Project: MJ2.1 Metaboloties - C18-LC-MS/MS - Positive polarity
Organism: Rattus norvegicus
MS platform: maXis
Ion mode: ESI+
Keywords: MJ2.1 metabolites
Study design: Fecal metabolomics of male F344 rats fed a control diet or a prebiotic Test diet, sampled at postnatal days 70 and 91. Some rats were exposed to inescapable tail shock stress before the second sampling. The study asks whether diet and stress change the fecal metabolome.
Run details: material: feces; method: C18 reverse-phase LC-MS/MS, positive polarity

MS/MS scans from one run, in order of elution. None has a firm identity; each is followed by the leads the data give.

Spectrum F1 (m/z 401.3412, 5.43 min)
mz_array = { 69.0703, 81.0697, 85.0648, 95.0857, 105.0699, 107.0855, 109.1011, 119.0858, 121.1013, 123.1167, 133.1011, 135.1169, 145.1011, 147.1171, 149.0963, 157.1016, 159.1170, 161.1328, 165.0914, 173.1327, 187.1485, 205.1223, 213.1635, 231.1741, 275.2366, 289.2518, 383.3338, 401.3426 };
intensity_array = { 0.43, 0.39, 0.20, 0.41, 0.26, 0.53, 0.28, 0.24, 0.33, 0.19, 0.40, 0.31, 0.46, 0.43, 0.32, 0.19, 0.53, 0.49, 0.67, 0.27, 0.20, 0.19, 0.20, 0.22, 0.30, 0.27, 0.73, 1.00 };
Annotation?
Ion formula C27H45O2+; adduct and structure open. Class: Steroids and steroid derivatives.
Candidates for C27H44O2 [M+H]+, with the chance of each: Calcidiol, C=C1CCC(O)CC1=CC=C1CCCC2(C)C1CCC2C(C)CCCC(C)(C)O: 23%; cholesta-5,7-dien-3beta,25-diol, CC(CCCC(C)(C)O)C1CCC2C3=CC=C4CC(O)CCC4(C)C3CCC21C: 10%; CC(CO)CCCC(C)C1C(=O)CC2C3CC=C4CCCCC4(C)C3CCC21C: 6%; C=C(C)CCCC(C)(O)C1CCC2C3CC=C4CC(O)CCC4(C)C3CCC21C: 5%; CC(C)CC=CC(CO)C1CCC2C3CC=C4CC(O)CCC4(C)C3CCC12C: 5%; none of these: 51%
Assigned peaks: m/z 69.0703 C5H9+; m/z 81.0697 C6H9+; m/z 85.0648 C5H9O+; m/z 95.0857 C7H11+; m/z 105.0699 C8H9+; m/z 107.0855 C8H11+; m/z 109.1011 C8H13+; m/z 119.0858 C9H11+; m/z 121.1013 C9H13+; m/z 123.1167 C9H15+; m/z 133.1011 C10H13+; m/z 135.1169 C10H15+; m/z 145.1011 C11H13+; m/z 147.1171 C11H15+; m/z 149.0963 C10H13O+; m/z 157.1016 C12H13+; m/z 159.1170 C12H15+; m/z 161.1328 C12H17+; m/z 165.0914 C10H13O2+; m/z 173.1327 C13H17+; m/z 187.1485 C14H19+; m/z 205.1223 C13H17O2+; m/z 213.1635 C16H21+; m/z 231.1741 C16H23O+; m/z 275.2366 C19H31O+; m/z 289.2518 C20H33O+; m/z 401.3426 C27H45O2+ (precursor)

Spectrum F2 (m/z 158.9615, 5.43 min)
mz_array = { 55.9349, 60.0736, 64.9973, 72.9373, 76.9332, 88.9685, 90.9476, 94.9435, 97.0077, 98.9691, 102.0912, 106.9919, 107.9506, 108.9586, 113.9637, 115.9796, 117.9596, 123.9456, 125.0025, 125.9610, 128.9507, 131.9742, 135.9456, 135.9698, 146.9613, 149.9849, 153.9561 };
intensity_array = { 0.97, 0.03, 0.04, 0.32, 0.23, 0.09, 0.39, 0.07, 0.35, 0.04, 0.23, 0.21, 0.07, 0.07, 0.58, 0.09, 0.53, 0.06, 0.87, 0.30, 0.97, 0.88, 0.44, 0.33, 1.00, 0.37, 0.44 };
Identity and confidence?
Likely inorganic or metal-containing ion.

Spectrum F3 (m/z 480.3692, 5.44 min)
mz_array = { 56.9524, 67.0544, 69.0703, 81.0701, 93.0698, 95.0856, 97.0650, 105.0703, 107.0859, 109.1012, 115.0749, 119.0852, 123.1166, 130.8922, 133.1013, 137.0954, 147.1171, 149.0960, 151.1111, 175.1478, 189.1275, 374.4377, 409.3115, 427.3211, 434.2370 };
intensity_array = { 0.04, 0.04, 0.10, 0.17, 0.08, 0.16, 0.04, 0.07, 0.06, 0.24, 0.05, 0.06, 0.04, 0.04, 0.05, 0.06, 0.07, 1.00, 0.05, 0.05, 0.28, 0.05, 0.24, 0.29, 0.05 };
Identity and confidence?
C28H50NO5+; most likely C28H46O5 as [M+NH4]+. No structure assigned.
Assigned peaks: m/z 67.0544 C5H7+; m/z 69.0703 C5H9+; m/z 81.0701 C6H9+; m/z 93.0698 C7H9+; m/z 95.0856 C7H11+; m/z 105.0703 C8H9+; m/z 107.0859 C8H11+; m/z 109.1012 C8H13+; m/z 115.0749 C6H11O2+; m/z 119.0852 C9H11+; m/z 123.1166 C9H15+; m/z 133.1013 C10H13+; m/z 137.0954 C9H13O+; m/z 147.1171 C11H15+; m/z 149.0960 C10H13O+; m/z 151.1111 C10H15O+; m/z 175.1478 C13H19+; m/z 189.1275 C13H17O+; m/z 409.3115 C28H41O2+ (loss of H9NO3); m/z 427.3211 C28H43O3+ (loss of 2 H2O + NH3)
